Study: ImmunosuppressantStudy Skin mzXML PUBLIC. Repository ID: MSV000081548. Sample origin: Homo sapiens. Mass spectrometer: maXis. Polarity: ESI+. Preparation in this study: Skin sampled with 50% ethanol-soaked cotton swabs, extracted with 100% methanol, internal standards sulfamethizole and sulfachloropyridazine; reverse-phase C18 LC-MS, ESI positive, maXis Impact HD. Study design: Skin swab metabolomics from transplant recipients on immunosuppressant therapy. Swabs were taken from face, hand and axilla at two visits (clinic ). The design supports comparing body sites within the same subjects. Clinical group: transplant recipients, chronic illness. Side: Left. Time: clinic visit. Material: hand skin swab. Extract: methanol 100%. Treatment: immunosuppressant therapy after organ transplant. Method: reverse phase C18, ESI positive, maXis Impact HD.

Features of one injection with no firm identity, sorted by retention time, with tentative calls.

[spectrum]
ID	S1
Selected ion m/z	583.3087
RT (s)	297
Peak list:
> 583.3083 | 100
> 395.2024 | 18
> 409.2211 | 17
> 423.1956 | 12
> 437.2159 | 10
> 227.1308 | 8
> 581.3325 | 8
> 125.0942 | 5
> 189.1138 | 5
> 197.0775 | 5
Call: Ion formula probably C28H48NaO11+.
Assigned peaks: 125.0942: C6H14NaO+; 197.0775: C8H14NaO4+; 395.2024: C19H32NaO7+ loss of C9H16O4; 437.2159: C21H34NaO8+ loss of C7H14O3; 583.3083: C28H48NaO11+ (precursor)

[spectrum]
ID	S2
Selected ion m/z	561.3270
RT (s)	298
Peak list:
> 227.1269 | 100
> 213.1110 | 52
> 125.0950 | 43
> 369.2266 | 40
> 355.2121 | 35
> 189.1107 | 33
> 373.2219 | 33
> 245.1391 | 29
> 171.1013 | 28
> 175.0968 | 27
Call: Ion formula probably C28H49O11+.
Assigned peaks: 171.1013: C9H15O3+; 175.0968: C8H15O4+; 213.1110: C11H17O4+; 227.1269: C12H19O4+; 245.1391: C12H21O5+; 355.2121: C19H31O6+; 369.2266: C20H33O6+ loss of C8H16O5; 373.2219: C19H33O7+ loss of C9H16O4

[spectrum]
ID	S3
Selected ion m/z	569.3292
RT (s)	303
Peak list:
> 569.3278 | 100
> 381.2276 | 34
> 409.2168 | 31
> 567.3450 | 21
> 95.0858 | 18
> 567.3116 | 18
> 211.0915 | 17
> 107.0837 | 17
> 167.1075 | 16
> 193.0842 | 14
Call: Ion formula probably C28H50NaO10+. Another ion of the same compound would help confirm this.

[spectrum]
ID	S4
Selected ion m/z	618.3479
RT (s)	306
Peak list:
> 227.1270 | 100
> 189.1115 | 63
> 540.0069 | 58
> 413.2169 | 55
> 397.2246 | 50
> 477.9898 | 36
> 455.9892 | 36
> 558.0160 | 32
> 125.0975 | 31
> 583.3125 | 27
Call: Ion C30H52NO12+, likely [M+NH4]+ of C30H48O12; structure open.

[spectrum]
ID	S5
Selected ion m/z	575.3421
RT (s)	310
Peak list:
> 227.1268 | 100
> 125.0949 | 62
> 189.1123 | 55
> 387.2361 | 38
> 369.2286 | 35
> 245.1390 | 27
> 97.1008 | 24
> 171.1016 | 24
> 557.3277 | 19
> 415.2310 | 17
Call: Ion formula probably C29H51O11+.
Assigned peaks: 97.1008: C7H13+; 171.1016: C9H15O3+; 189.1123: C9H17O4+; 227.1268: C12H19O4+; 245.1390: C12H21O5+; 369.2286: C20H33O6+; 387.2361: C20H35O7+ loss of C9H16O4; 415.2310: C21H35O8+ loss of C8H16O3

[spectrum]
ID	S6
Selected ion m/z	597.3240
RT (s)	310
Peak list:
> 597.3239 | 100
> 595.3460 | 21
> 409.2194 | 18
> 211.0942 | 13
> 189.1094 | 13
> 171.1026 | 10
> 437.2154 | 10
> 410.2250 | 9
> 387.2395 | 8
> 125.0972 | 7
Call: Composition C29H50NaO11+; not identified further. A better scan would help confirm this.

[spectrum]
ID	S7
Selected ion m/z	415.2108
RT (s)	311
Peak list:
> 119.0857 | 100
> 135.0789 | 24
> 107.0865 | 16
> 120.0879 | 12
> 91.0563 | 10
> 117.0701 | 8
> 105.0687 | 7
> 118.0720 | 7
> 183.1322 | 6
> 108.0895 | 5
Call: Ion C22H32NaO6+, likely [M+Na]+ of C22H32O6; structure open.
Assigned peaks: 107.0865: C8H11+; 117.0701: C9H9+; 119.0857: C9H11+; 135.0789: C7H12NaO+
Chance of each structure for C22H32O6 [M+Na]+: CC(=O)OCC(=CC(=O)O)CCC1C(C=O)=CC(O)C2C(C)(C)CCCC12C: 0.45; not listed: 0.55

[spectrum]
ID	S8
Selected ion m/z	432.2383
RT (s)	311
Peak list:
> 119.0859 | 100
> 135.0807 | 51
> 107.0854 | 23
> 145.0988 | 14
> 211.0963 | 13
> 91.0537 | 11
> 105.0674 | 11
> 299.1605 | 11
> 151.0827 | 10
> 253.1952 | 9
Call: Ion formula probably C24H34NO6+.
Assigned peaks: 91.0537: C7H7+; 107.0854: C8H11+; 119.0859: C9H11+; 135.0807: C9H11O+; 211.0963: C11H15O4+; 253.1952: C19H25+ loss of C5H9NO6

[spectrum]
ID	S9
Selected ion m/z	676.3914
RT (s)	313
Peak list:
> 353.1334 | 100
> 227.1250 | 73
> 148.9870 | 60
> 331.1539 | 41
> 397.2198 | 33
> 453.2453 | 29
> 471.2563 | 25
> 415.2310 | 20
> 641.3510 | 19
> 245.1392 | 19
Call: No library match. No confident formula.

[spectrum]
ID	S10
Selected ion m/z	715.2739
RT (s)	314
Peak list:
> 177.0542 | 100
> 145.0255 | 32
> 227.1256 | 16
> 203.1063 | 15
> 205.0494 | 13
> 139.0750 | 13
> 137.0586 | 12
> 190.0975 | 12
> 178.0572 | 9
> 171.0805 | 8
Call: Tentatively COc1cc(C=CC(=O)OCC(Cc2ccc(O)c(OC)c2)C(COC(=O)C=Cc2ccc(O)c(OC)c2)Cc2ccc(O)c(OC)c2)ccc1O (C40H42O12, [M+H]+). Likely class: Dibenzylbutane lignans. A better scan would help confirm this.
Assigned peaks: 139.0750: C8H11O2+; 171.0805: C12H11O+; 177.0542: C10H9O3+; 203.1063: C13H15O2+; 205.0494: C11H9O4+
Chance of each structure for C40H42O12 [M+H]+: COc1cc(C=CC(=O)OCC(Cc2ccc(O)c(OC)c2)C(COC(=O)C=Cc2ccc(O)c(OC)c2)Cc2ccc(O)c(OC)c2)ccc1O: 0.68; COc1ccc(C=CC(=O)OCC(Cc2ccc(O)c(OC)c2)C(COC(=O)C=Cc2ccc(O)c(OC)c2)Cc2ccc(O)c(OC)c2)cc1O: 0.04; not listed: 0.28

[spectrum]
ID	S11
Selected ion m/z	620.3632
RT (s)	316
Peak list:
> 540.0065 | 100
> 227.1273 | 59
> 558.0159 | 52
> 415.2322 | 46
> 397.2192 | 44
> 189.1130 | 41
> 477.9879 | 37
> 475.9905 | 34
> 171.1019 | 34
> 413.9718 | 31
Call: Composition C30H54NO12+; not identified further. Some main peaks are unassigned, so the spectrum may be mixed.

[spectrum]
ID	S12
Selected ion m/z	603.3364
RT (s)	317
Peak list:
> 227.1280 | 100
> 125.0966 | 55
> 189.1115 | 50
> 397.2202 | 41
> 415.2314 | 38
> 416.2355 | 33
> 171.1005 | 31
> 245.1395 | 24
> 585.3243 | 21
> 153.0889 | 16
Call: Ion formula probably C30H51O12+. A better scan would help confirm this.
Assigned peaks: 125.0966: C8H13O+; 171.1005: C9H15O3+; 189.1115: C9H17O4+; 227.1280: C12H19O4+; 245.1395: C12H21O5+; 397.2202: C21H33O7+; 415.2314: C21H35O8+ loss of C9H16O4; 585.3243: C30H49O11+ loss of H2O

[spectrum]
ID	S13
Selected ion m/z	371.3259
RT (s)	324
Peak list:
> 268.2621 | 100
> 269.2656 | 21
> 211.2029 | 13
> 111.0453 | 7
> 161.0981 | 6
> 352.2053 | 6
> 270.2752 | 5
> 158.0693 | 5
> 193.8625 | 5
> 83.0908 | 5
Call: Composition C21H43N2O3+; not identified further. A better scan would help confirm this.
Assigned peaks: 268.2621: C17H34NO+ loss of C4H9NO2

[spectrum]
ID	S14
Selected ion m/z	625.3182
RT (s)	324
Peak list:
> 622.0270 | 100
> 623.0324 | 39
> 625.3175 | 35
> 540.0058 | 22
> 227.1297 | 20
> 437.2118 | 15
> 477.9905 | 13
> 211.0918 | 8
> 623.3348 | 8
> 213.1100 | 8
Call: Ion formula probably C30H50NaO12+. Another ion of the same compound would help confirm this. Some main peaks are unassigned, so the spectrum may be mixed.

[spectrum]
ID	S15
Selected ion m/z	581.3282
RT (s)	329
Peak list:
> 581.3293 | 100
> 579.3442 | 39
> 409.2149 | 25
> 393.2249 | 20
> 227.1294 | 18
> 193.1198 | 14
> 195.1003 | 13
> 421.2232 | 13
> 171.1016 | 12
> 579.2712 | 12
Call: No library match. No confident formula.

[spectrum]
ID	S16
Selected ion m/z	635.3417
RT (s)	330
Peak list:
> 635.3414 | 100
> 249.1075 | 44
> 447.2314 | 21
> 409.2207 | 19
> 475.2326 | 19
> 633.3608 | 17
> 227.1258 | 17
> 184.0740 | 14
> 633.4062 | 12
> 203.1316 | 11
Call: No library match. No confident formula.

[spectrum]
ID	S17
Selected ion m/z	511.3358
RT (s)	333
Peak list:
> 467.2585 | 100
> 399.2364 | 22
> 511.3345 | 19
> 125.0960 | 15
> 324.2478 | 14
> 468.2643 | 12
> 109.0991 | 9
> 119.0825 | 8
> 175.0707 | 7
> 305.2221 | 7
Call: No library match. No confident formula.

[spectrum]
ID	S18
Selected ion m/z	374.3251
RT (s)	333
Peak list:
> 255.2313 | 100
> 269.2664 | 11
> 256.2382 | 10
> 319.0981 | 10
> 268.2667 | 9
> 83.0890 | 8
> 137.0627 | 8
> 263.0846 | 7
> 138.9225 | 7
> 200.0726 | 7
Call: Ion formula probably C21H44NO4+. A better scan would help confirm this.
Assigned peaks: 255.2313: C16H31O2+ loss of C5H13NO2

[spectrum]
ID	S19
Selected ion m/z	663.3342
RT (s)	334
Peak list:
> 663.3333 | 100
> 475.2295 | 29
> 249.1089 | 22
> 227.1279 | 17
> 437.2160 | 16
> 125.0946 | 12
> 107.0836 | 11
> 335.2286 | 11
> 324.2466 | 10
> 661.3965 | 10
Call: Ion formula probably C33H52NaO12+. Another ion of the same compound would help confirm this.
Assigned peaks: 125.0946: C6H14NaO+; 227.1279: C12H19O4+; 249.1089: C12H18NaO4+; 324.2466: C23H32O+•; 475.2295: C24H36NaO8+ loss of C9H16O4; 663.3333: C33H52NaO12+ (precursor)

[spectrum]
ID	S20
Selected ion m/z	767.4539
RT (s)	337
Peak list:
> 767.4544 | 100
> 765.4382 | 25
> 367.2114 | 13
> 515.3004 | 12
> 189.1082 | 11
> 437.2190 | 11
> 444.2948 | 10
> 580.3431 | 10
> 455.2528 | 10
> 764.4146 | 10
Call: Ion formula probably C39H68NaO13+. Another ion of the same compound would help confirm this.

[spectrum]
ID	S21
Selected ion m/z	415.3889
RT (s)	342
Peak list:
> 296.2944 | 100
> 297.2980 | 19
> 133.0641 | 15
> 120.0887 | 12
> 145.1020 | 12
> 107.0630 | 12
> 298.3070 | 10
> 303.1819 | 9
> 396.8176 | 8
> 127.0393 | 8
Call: Tentatively CCCCCCCCCCCCCCCC(=O)NCCC[N+](C)(C)CC(O)CO or a related isomer (C24H51N2O3, [M]+). Likely class: Fatty Acyls. A better scan would help confirm this.
Assigned peaks: 127.0393: C6H7O3+; 133.0641: C9H9O+; 145.1020: C11H13+; 296.2944: C19H38NO+ loss of C5H13NO2
Chance of each structure for C24H51N2O3 [M]+: CCCCCCCCCCCCCCCC(=O)NCCC[N+](C)(C)CC(O)CO: 0.61; not listed: 0.39

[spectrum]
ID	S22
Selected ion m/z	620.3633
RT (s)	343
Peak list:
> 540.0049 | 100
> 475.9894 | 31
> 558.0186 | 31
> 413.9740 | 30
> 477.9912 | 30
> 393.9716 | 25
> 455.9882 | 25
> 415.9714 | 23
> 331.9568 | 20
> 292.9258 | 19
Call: Composition C30H54NO12+; not identified further. A better scan would help confirm this. Some main peaks are unassigned, so the spectrum may be mixed.

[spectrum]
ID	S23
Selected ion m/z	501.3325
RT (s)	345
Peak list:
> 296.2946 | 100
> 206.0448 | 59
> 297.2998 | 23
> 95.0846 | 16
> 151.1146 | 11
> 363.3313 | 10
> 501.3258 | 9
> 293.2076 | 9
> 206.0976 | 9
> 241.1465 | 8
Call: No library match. No confident formula.

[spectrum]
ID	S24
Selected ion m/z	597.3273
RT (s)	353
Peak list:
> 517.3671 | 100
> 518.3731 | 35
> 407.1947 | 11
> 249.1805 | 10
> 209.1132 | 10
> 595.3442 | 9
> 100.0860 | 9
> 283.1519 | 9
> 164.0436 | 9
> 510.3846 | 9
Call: Ion formula probably C26H54NaO11S+. A better scan would help confirm this.

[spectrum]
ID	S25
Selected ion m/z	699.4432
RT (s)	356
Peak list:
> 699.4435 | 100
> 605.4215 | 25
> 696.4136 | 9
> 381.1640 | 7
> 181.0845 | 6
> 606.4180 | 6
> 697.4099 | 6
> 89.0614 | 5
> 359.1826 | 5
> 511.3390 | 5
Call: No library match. No confident formula.

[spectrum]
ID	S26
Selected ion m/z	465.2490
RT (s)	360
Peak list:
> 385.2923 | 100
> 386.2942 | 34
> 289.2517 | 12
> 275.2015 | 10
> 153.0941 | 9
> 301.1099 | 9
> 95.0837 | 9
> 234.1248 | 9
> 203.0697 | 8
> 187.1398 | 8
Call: Ion C20H42NaO8S+, likely [M+Na]+ of C20H42O8S; structure open. A better scan would help confirm this.
Assigned peaks: 275.2015: C18H27O2+ loss of C2H15NaO6S; 385.2923: C20H42NaO5+ loss of SO3
Chance of each structure for C20H42O8S [M+Na]+: CCCCCCCCCCCCOCCOCCOCCOCCOS(=O)(=O)O: 0.17; not listed: 0.83

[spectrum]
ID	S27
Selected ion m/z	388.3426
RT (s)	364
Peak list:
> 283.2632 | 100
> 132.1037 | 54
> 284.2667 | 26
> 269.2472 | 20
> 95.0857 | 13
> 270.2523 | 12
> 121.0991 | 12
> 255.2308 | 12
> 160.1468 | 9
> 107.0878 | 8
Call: Ion formula probably C22H46NO4+.
Assigned peaks: 95.0857: C7H11+; 255.2308: C16H31O2+ loss of C6H15NO2; 269.2472: C17H33O2+ loss of C5H13NO2; 283.2632: C18H35O2+ loss of C4H11NO2

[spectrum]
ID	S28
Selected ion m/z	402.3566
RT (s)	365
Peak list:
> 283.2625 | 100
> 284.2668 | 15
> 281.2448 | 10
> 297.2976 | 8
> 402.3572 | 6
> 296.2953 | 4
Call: Tentatively 2-hexadecanoyloxyethyl-bis(2-hydroxyethyl)-methylazanium, CCCCCCCCCCCCCCCC(=O)OCC[N+](C)(CCO)CCO or a related isomer (C23H48NO4, [M]+). A better scan would help confirm this.
Assigned peaks: 283.2625: C18H35O2+ loss of C5H13NO2; 296.2953: C19H38NO+ loss of C4H10O3; 402.3572: C23H48NO4+ (precursor)
Chance of each structure: 2-hexadecanoyloxyethyl-bis(2-hydroxyethyl)-methylazanium, CCCCCCCCCCCCCCCC(=O)OCC[N+](C)(CCO)CCO as [M]+: 0.64; 2-[2-[2-(methylamino)ethoxy]ethoxy]ethyl hexadecanoate, CCCCCCCCCCCCCCCC(=O)OCCOCCOCCNC as [M+H]+: 0.03; not listed: 0.33

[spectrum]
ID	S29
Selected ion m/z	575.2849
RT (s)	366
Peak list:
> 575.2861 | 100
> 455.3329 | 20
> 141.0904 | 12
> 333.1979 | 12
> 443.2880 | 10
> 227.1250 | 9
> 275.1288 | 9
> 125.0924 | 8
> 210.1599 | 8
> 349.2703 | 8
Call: Ion formula probably C29H44NaO10+. A better scan would help confirm this.

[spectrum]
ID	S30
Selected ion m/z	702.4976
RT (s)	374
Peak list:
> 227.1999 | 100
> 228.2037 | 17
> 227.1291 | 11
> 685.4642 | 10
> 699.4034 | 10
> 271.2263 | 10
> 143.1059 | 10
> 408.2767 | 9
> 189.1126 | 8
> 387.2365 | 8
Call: Tentatively CCCCCCCCCCCC(=O)OCCOCCOCCOCCOCCOCCOCCOCCOCCOCCOCCO or a related isomer (C34H68O13, [M+NH4]+). Likely class: Fatty Acyls. A better scan would help confirm this.
Assigned peaks: 143.1059: C8H15O2+; 189.1126: C9H17O4+; 227.1291: C12H19O4+; 227.1999: C14H27O2+; 271.2263: C16H31O3+
Chance of each structure for C34H68O13 [M+NH4]+: CCCCCCCCCCCC(=O)OCCOCCOCCOCCOCCOCCOCCOCCOCCOCCOCCO: 0.68; not listed: 0.32

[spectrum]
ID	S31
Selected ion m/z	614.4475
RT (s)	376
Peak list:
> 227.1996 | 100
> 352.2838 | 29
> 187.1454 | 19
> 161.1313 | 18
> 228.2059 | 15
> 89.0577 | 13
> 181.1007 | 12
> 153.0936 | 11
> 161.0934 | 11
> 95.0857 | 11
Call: Tentatively CCCCCCCCCCCC(=O)OCCOCCOCCOCCOCCOCCOCCOCCOCCO or a related isomer (C30H60O11, [M+NH4]+). A better scan would help confirm this.
Assigned peaks: 95.0857: C7H11+; 181.1007: C14H13+; 227.1996: C14H27O2+
Chance of each structure for C30H60O11 [M+NH4]+: CCCCCCCCCCCC(=O)OCCOCCOCCOCCOCCOCCOCCOCCOCCO: 0.65; not listed: 0.35

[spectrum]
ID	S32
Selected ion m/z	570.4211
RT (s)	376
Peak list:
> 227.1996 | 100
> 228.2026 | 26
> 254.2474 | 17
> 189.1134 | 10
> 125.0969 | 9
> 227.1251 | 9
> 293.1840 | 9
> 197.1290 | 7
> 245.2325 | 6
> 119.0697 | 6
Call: Ion C28H60NO10+, likely [M+NH4]+ of C28H56O10; structure open.
Assigned peaks: 119.0697: C5H11O3+; 125.0969: C8H13O+; 189.1134: C9H17O4+; 227.1996: C14H27O2+; 254.2474: C16H32NO+
Chance of each structure for C28H56O10 [M+NH4]+: CCCCCCCCCCCC(=O)OCCOCCOCCOCCOCCOCCOCCOCCO: 0.43; not listed: 0.57

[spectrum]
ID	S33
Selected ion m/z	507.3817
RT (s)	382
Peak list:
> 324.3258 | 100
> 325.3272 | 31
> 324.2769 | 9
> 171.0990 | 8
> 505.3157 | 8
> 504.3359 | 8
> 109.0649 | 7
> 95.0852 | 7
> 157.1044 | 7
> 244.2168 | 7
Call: Tentatively CCCCCCCCCCCCCCCCCC(=O)NCCC[N+](C)(C)CC(O)CS(=O)(=O)[O-] or a related isomer (C26H54N2O5S, [M+H]+). Likely class: Fatty Acyls.
Assigned peaks: 95.0852: C7H11+; 109.0649: C7H9O+; 157.1044: C9H17S+; 324.3258: C21H42NO+ loss of C5H13NO4S
Chance of each structure for C26H54N2O5S [M+H]+: CCCCCCCCCCCCCCCCCC(=O)NCCC[N+](C)(C)CC(O)CS(=O)(=O)[O-]: 0.69; not listed: 0.31

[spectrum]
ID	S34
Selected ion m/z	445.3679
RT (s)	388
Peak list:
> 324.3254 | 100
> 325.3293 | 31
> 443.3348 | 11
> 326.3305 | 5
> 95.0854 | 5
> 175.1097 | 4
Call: Ion formula probably C29H49O3+. A better scan would help confirm this. Some main peaks are unassigned, so the spectrum may be mixed.
